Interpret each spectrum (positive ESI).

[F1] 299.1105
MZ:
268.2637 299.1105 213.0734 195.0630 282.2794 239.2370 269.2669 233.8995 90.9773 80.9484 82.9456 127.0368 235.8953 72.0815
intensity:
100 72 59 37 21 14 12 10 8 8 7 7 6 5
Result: C12H20NaO7+; most likely C12H20O7 as [M+Na]+. No structure assigned. Retention 6.8 min.

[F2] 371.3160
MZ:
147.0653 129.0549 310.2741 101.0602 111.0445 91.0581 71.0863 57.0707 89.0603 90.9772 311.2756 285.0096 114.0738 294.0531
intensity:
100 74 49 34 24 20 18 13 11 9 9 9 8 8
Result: Likely Di(2-ethylhexyl) adipate, CCCCC(CC)COC(=O)CCCCC(=O)OCC(CC)CCCC or a close isomer (C22H42O4, [M+H]+). Class: Fatty Acyls. Retention 6.7 min.
Ranked candidates for C22H42O4 [M+H]+: Di(2-ethylhexyl) adipate, CCCCC(CC)COC(=O)CCCCC(=O)OCC(CC)CCCC: 0.41; none of these: 0.59
Peaks: 57.0707 C4H9+; 71.0863 C5H11+; 101.0602 C5H9O2+; 111.0445 C6H7O2+; 129.0549 C6H9O3+; 147.0653 C6H11O4+

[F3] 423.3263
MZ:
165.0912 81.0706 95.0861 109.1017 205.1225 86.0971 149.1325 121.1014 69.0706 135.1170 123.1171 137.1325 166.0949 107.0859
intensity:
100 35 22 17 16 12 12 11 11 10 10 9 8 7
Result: Fragments with one fitting formula: 149.1325 C11H17+, 137.1325 C10H17+, 135.1170 C10H15+, 123.1171 C9H15+, 121.1014 C9H13+, 109.1017 C8H13+, 107.0859 C8H11+, 95.0861 C7H11+, 86.0971 C5H12N+, 81.0706 C6H9+, 69.0706 C5H9+. Formula: undetermined. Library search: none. Retention 6.6 min.

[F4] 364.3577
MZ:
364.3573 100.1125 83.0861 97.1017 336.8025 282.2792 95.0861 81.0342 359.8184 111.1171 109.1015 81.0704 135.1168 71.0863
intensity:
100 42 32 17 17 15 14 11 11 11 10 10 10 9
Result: A weak lead: FA 18:1 amide of cyclohexylamine, C24H45NO, [M+H]+. Retention 6.7 min.
Peaks: 71.0863 C5H11+; 81.0342 C5H5O+; 81.0704 C6H9+; 83.0861 C6H11+; 95.0861 C7H11+; 97.1017 C7H13+; 100.1125 C6H14N+; 109.1015 C8H13+; 111.1171 C8H15+; 135.1168 C10H15+; 282.2792 C18H36NO+ (loss of C6H10); 364.3573 C24H46NO+ (precursor)

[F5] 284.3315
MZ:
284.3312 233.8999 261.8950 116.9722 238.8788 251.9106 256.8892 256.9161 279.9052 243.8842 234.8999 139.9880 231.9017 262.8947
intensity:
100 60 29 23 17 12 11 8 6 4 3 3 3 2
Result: Reads as inorganic or metal-containing ion. Retention 6.7 min.

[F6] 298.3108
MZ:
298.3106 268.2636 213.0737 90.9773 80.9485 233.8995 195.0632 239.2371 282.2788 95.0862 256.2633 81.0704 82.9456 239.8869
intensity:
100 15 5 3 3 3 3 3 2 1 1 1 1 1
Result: Best ion formula, uncertain: C19H40NO+. The call may need more than this one scan. Retention 6.7 min.

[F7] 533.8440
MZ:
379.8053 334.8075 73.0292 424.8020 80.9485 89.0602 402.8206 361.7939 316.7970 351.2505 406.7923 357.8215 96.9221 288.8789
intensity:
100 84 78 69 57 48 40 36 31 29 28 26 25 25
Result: Reads as inorganic or metal-containing ion. Retention 6.8 min.

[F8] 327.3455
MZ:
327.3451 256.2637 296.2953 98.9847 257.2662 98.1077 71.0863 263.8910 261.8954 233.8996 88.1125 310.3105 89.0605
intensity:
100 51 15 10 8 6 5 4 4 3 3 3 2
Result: Fragments with one fitting formula: 88.1125 C5H14N+, 71.0863 C5H11+. Formula: undetermined. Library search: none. Retention 6.5 min.

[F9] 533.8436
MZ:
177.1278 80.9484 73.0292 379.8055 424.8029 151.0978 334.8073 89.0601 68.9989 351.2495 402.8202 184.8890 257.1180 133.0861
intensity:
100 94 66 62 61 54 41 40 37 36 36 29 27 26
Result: Reads as inorganic or metal-containing ion. A better scan would help confirm this. Retention 6.4 min.

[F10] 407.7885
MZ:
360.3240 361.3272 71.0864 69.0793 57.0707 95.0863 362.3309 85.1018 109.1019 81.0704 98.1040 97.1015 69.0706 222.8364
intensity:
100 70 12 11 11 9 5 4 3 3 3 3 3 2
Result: Fragments with one fitting formula: 95.0863 C7H11+, 71.0864 C5H11+, 57.0707 C4H9+. Formula: undetermined. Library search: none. Retention 6.4 min.

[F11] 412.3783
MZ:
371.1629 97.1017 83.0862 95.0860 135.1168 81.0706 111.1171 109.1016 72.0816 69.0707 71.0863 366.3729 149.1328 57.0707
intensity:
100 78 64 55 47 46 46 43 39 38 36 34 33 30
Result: Precursor loses CH2O2 to 366.3729. Fragments with one fitting formula: 149.1328 C11H17+, 135.1168 C10H15+, 111.1171 C8H15+, 109.1016 C8H13+, 97.1017 C7H13+, 95.0860 C7H11+, 83.0862 C6H11+, 81.0706 C6H9+, 72.0816 C4H10N+, 71.0863 C5H11+, 69.0707 C5H9+, 57.0707 C4H9+. Formula: undetermined. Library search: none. Retention 6.4 min.

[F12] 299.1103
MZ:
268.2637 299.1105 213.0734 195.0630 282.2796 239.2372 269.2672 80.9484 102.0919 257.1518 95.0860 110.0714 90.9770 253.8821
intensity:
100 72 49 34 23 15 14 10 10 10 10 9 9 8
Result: C12H20NaO7+; most likely C12H20O7 as [M+Na]+. No structure assigned. Retention 6.4 min.

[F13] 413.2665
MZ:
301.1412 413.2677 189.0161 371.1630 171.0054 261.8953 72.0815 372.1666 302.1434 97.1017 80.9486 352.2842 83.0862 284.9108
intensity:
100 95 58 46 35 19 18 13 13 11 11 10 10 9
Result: [M+Na]+ of C24H38O4; a weak lead is Diisooctyl phthalate, CC(C)CCCCCOC(=O)c1ccccc1C(=O)OCCCCCC(C)C or something close to it. Class: Benzene and substituted derivatives. Retention 6.6 min.
Ranked candidates for C24H38O4 [M+Na]+: Dioctyl Phthalate, CCCCCCCCOC(=O)c1ccccc1C(=O)OCCCCCCCC: 0.30; Diisooctyl phthalate, CC(C)CCCCCOC(=O)c1ccccc1C(=O)OCCCCCC(C)C: 0.25; none of these: 0.45
Peaks: 83.0862 C6H11+; 97.1017 C7H13+; 189.0161 C8H6NaO4+; 301.1412 C16H22NaO4+; 413.2677 C24H38NaO4+ (precursor)

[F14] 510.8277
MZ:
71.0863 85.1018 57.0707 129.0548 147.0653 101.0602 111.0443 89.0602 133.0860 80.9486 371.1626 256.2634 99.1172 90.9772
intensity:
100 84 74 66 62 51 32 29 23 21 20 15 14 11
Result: Fragments with one fitting formula: 129.0548 C6H9O3+, 111.0443 C6H7O2+, 101.0602 C5H9O2+, 99.1172 C7H15+, 89.0602 C4H9O2+, 85.1018 C6H13+, 71.0863 C5H11+, 57.0707 C4H9+. Possible markers: 89.0602 (polyethylene glycol unit). Formula: undetermined. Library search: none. Retention 6.6 min.

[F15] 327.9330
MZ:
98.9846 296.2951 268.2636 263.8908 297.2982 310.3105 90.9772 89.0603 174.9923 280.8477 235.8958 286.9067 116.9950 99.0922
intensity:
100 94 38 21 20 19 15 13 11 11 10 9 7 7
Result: Fragments with one fitting formula: 99.0922 C5H11N2+, 89.0603 C4H9O2+. Formula: undetermined. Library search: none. Retention 6.6 min.

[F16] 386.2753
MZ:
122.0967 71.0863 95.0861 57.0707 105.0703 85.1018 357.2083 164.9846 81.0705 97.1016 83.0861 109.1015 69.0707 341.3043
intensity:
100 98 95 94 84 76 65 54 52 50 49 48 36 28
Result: Fragments with one fitting formula: 122.0967 C8H12N+, 109.1015 C8H13+, 105.0703 C8H9+, 97.1016 C7H13+, 95.0861 C7H11+, 85.1018 C6H13+, 83.0861 C6H11+, 81.0705 C6H9+, 71.0863 C5H11+, 69.0707 C5H9+, 57.0707 C4H9+. Formula: undetermined. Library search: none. Retention 6.4 min.

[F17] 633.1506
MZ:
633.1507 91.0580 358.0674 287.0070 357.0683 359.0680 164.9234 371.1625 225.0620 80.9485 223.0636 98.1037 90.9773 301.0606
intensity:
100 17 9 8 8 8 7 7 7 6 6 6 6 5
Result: Formula: undetermined. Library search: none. Retention 6.4 min.

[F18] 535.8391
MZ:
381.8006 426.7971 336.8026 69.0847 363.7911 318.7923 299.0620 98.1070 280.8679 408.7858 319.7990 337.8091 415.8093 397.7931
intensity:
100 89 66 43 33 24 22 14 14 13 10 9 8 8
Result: Reads as inorganic or metal-containing ion. Retention 6.7 min.

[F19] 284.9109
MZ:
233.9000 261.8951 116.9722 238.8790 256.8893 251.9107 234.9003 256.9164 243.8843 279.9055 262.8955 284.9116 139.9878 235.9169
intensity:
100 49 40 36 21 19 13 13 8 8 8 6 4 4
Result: Reads as inorganic or metal-containing ion. Retention 6.4 min.

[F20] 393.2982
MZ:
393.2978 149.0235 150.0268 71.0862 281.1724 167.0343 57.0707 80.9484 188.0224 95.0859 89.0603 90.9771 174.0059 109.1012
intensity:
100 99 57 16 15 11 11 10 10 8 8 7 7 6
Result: The ion is C22H42NaO4+. Retention 6.8 min.

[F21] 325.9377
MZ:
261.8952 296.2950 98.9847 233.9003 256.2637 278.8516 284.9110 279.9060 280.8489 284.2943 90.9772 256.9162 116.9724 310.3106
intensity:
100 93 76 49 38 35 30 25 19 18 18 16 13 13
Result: Reads as inorganic or metal-containing ion. Retention 6.6 min.

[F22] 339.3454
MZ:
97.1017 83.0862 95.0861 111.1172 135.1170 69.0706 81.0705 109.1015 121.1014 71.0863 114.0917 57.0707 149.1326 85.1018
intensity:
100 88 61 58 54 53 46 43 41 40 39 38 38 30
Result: A weak lead: FA 22:1 amide, C22H43NO, [M+H]+. The selected precursor is its M+1 isotope peak. Retention 6.7 min.

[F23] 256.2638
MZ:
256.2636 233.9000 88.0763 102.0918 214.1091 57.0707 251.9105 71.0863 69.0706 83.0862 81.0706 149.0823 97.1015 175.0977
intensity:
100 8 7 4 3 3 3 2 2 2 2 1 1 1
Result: The ion is C16H34NO+. Retention 6.4 min.

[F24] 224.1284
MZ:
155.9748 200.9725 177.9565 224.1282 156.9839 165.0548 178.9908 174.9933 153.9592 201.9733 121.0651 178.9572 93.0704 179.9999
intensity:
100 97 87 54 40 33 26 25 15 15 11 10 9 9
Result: Best ion formula, uncertain: C12H18NO3+. A better scan would help confirm this. Much of the strong signal is not assigned to this ion. Retention 6.7 min.

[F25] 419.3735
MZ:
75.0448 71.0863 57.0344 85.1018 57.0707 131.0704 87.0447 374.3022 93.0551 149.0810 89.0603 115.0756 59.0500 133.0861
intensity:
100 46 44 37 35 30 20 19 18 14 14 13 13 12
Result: [M+H]+ of C24H50O5; a weak lead is 3-(2-hydroxy-3-octadecoxypropoxy)propane-1,2-diol, CCCCCCCCCCCCCCCCCCOCC(O)COCC(O)CO or something close to it. Class: Glycerolipids. Retention 6.6 min.
Ranked candidates for C24H50O5 [M+H]+: 3-(2-hydroxy-3-octadecoxypropoxy)propane-1,2-diol, CCCCCCCCCCCCCCCCCCOCC(O)COCC(O)CO: 0.30; CC(C)CCCCCCCCCCCCCCCOCC(O)COCC(O)CO: 0.23; CCCCCCC(C)CCCCCCCCCCOCC(O)COCC(O)CO: 0.05; none of these: 0.42
Peaks: 57.0344 C3H5O+; 57.0707 C4H9+; 59.0500 C3H7O+; 71.0863 C5H11+; 75.0448 C3H7O2+; 85.1018 C6H13+; 87.0447 C4H7O2+; 93.0551 C3H9O3+; 115.0756 C6H11O2+; 131.0704 C6H11O3+; 149.0810 C6H13O4+

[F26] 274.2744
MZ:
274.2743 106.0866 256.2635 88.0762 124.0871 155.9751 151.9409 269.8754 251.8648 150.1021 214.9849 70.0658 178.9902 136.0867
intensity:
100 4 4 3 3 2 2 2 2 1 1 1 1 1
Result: The ion is C16H36NO2+. Retention 6.8 min.

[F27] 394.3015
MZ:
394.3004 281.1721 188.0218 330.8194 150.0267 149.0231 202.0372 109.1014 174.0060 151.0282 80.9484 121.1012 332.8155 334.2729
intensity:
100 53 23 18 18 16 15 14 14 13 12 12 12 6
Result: Best ion formula, uncertain: C22H42NaO4+. The selected precursor is its M+1 isotope peak. Retention 6.7 min.

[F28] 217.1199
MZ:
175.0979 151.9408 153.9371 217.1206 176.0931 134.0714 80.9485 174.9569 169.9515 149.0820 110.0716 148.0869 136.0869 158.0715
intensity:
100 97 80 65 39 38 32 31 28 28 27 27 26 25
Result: Best ion formula, uncertain: C10H13N6+. The call may need more than this one scan. Retention 6.5 min.
Peaks: 110.0716 C5H8N3+; 134.0714 C7H8N3+ (loss of C3H5N3); 136.0869 C7H10N3+ (loss of C3H3N3); 148.0869 C8H10N3+ (loss of C2H3N3); 149.0820 C7H9N4+ (loss of C3H4N2); 158.0715 C9H8N3+ (loss of CH5N3); 175.0979 C9H11N4+ (loss of CH2N2); 176.0931 C8H10N5+ (loss of C2H3N); 217.1206 C10H13N6+ (precursor)

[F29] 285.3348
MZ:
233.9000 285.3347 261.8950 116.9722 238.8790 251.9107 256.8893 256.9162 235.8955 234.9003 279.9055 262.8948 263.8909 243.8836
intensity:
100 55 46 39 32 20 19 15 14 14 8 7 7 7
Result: Reads as inorganic or metal-containing ion. Retention 6.4 min.

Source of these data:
Species: Mus musculus
Mass spectrometer: Q Exactive Plus
Run details: strain: Neuro-2a; material: cells; treatment: acetamiprid
Dataset: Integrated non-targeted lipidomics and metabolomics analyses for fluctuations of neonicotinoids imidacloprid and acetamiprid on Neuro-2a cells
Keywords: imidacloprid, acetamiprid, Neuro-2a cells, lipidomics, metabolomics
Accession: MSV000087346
